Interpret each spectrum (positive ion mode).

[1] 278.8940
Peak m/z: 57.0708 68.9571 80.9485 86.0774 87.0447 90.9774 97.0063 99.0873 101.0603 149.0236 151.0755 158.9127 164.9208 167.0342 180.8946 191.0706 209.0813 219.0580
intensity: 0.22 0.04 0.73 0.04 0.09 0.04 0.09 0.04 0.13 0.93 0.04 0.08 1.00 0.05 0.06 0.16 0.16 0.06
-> Unknown. The spectrum may be mixed. Retention time: 2012 s. CE 27.5.

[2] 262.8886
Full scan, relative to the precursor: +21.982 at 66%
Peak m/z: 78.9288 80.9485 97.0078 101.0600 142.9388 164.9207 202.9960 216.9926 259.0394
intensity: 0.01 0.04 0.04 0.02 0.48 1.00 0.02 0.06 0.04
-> Reads as inorganic or metal-containing ion. Estimated probability 0.80. Retention time: 2013 s. CE 27.5.

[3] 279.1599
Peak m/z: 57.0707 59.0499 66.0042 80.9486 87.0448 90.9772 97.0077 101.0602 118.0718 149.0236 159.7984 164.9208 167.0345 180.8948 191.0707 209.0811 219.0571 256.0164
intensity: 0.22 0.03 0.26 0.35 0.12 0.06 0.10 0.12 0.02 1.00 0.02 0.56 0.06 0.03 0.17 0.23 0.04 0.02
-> Tentative composition C16H23O4+. Class: Benzene and substituted derivatives. Estimated probability 0.76. The spectrum may be mixed. Retention time: 2013 s. CE 27.5.
Peak assignments: 57.0707: C4H9+; 87.0448: C4H7O2+ loss of C12H16O2; 101.0602: C5H9O2+ loss of C11H14O2; 149.0236: C8H5O3+ loss of C8H18O; 167.0345: C8H7O4+ loss of C8H16; 191.0707: C11H11O3+ loss of C5H12O; 209.0811: C11H13O4+ loss of C5H10
Candidates for C16H22O4 [M+H]+, with the chance of each: Diisobutyl phthalate, CC(C)COC(=O)c1ccccc1C(=O)OCC(C)C 0.13; not listed 0.87

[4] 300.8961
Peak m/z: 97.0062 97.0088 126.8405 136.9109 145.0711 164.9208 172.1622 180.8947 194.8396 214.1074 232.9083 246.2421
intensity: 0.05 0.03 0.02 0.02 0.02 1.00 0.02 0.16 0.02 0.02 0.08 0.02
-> Reads as inorganic or metal-containing ion. Estimated probability 0.80. The spectrum may be mixed. Retention time: 2014 s. CE 27.5.

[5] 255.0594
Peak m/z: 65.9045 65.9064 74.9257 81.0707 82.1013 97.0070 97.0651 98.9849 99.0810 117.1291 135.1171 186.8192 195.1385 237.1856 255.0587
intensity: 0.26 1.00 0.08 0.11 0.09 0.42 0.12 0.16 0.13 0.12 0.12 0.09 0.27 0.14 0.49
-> Not annotated. The spectrum may be mixed. Retention time: 2014 s. CE 27.5.

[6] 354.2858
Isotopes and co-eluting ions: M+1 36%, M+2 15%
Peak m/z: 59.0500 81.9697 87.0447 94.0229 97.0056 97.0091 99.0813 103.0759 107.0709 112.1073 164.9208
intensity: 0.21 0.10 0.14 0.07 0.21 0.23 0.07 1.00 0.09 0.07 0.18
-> [M+NH4]+ of C17H36O6; best candidate, uncertain: CCCCOCCOCCOCOCCOCCOCCCC. This scan alone may not settle the call. Estimated probability 0.56. Retention time: 2015 s. CE 27.5.
Peak assignments: 59.0500: C3H7O+; 87.0447: C4H7O2+; 99.0813: C6H11O+; 103.0759: C5H11O2+; 107.0709: C4H11O3+
Candidates for C17H36O6 [M+NH4]+, with the chance of each: CCCCOCCOCCOCOCCOCCOCCCC 0.56; not listed 0.44

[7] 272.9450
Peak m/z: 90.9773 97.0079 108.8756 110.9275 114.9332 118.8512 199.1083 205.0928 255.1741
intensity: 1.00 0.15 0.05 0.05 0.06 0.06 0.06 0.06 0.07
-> Reads as inorganic or metal-containing ion. Estimated probability 0.80. The spectrum may be mixed. Retention time: 2015 s. CE 27.5.

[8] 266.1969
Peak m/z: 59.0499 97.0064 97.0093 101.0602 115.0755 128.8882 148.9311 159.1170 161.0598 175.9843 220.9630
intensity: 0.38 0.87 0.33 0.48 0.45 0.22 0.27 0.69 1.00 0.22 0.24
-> Small ions: 59.0499 C3H7O+. The spectrum may be mixed. Retention time: 2015 s. CE 27.5.

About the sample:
Sample origin: Homo sapiens
Instrument: Thermo Q Exactive Orbitrap
Treatment: adipogenic differentiation cocktail
Time: day 19
Strain: TERT-hWA
Material: Adipocyte spheroids
Method: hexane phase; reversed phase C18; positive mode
Extract: hexane phase
Data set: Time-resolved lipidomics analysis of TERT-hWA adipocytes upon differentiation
